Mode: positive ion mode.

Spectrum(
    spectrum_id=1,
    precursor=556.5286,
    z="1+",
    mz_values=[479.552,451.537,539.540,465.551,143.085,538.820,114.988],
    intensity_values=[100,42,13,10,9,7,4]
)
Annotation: Ion formula probably C34H70NO4+. A better scan would help confirm this. Some main peaks are unassigned, so the spectrum may be mixed. tR 3933 s.

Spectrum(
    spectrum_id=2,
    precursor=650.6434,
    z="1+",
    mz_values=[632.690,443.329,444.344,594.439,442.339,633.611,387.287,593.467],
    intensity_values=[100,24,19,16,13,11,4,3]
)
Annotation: Ion formula probably C42H84NO3+. Some main peaks are unassigned, so the spectrum may be mixed. tR 3935 s.

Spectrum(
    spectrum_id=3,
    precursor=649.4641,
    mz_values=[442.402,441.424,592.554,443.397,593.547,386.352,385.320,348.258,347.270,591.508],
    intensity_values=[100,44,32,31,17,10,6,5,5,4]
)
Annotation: Ion formula probably C42H64O3P+. The selected precursor is its M+2 isotope peak. tR 3936 s.

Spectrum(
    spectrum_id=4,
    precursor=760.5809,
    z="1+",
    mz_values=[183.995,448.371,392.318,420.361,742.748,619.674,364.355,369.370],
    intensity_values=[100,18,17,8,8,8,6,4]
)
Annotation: Ion formula probably C42H83NO8P+. A better scan would help confirm this. tR 3937 s.
Peak assignments: 420.361: C23H51NO3P+

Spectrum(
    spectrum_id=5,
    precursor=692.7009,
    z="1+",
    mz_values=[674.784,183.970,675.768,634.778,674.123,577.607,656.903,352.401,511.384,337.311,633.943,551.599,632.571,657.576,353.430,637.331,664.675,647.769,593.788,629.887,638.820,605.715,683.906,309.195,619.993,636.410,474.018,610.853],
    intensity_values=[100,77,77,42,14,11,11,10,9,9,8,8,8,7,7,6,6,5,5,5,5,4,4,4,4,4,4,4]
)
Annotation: Likely inorganic or metal-containing ion. tR 3938 s.

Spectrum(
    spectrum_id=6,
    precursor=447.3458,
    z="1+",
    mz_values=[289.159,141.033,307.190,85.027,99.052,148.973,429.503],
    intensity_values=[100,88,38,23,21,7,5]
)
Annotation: Ion C28H47O4+, likely [M+H]+ of C28H46O4; structure open. Some main peaks are unassigned, so the spectrum may be mixed. tR 3942 s.

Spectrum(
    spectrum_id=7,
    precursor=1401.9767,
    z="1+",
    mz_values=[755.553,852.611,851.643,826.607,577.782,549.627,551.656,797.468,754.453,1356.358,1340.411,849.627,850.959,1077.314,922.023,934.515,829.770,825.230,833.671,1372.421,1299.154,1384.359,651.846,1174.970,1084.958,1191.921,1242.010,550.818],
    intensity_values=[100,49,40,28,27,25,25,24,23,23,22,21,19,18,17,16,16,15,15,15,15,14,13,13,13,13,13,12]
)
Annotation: Ion formula probably C77H143O17P2+. Another ion of the same compound would help confirm this. Some main peaks are unassigned, so the spectrum may be mixed. tR 3943 s.

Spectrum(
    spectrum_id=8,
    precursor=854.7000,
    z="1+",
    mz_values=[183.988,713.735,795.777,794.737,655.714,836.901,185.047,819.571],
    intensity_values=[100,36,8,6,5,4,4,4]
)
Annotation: Ion formula probably C50H97NO7P+. A better scan would help confirm this. tR 3944 s.

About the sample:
Source: Homo sapiens
Mass spectrometer: LTQ Orbitrap Velos
Preparation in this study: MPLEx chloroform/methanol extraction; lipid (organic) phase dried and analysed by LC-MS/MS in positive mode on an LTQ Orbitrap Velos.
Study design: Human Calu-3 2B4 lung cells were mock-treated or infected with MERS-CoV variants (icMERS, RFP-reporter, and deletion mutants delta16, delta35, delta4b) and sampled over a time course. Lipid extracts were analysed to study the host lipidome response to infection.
This injection: method: lipidomics, positive mode; material: Calu-3 2B4 cells; time: 3 hours; treatment: icMERS-CoV infection
Dataset: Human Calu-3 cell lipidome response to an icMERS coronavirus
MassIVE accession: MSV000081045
